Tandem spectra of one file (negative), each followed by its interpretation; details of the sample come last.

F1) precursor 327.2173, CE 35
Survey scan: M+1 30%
171.0292|100 "C7H7O5-",201.1806|18,209.1183|4 "C12H17O3-",
211.1982|12,221.1358|9,229.2166|29 "C14H29O2- (loss of C4H2O3)",
239.1588|14,247.1992|5,273.2125|6,
291.2100|38,307.2611|3,309.3632|22
ID: Tentative composition C18H31O5-. Confidence 0.54. Retention time: 58.7 min.

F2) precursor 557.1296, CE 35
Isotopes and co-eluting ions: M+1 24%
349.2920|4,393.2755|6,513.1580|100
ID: Tentative composition C27H25O13-. A better scan would help confirm this. Much of the strong signal is not assigned to this ion. Retention time: 58.7 min.

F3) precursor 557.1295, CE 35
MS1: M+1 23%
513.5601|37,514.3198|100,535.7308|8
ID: Tentative composition C27H25O13-. A better scan would help confirm this. Much of the strong signal is not assigned to this ion. Retention time: 58.9 min.

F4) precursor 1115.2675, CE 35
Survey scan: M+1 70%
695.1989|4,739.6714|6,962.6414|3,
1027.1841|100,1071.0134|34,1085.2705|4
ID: Tentative composition C54H51O26-. This ion alone may not settle the call. Retention time: 58.5 min.

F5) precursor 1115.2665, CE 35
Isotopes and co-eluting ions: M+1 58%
658.8743|3,1027.1805|100 "C49H39O25- (loss of C5H12O)",1070.9624|33,
1071.5718|3,1097.2423|6
ID: Tentative composition C54H51O26-. This ion alone may not settle the call. Confidence 0.62. Retention time: 58.9 min.

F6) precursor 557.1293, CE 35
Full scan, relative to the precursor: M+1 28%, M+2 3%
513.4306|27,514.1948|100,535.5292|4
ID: Tentative composition C27H25O13-. A better scan would help confirm this. Much of the strong signal is not assigned to this ion. Retention time: 58.9 min.

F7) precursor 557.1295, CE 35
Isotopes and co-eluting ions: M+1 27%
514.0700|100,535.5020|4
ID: Tentative composition C27H25O13-. A better scan would help confirm this. Much of the strong signal is not assigned to this ion. Retention time: 58.9 min.

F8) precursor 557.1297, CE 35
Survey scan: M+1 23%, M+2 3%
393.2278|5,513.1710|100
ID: Tentative composition C27H25O13-. A better scan would help confirm this. Much of the strong signal is not assigned to this ion. Retention time: 58.7 min.

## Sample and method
Listed for the study as a whole: Petroselinum crispum, blank sample
Mass spectrometer: LTQ-FT (Thermo Fisher Scientific)
This injection: tissue: shoot; organism: Petroselinum crispum; treatment: cultivation shelf grown
Project: LC-MS analysis of parsley
